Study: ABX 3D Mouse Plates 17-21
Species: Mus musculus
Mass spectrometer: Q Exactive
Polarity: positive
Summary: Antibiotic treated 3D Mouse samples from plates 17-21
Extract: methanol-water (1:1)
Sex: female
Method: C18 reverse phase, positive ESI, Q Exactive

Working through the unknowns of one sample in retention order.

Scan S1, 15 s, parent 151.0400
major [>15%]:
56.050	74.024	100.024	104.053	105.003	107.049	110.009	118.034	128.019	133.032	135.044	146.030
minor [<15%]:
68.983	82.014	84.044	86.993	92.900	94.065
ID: Neutral losses: CO2 to 107.049.

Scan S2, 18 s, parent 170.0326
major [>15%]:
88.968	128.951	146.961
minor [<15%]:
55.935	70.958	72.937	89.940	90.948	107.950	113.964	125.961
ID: Likely inorganic or metal-containing ion. Estimated probability 0.80.

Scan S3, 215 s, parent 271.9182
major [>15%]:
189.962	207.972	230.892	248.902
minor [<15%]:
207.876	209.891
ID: Likely inorganic or metal-containing ion. Estimated probability 0.80.
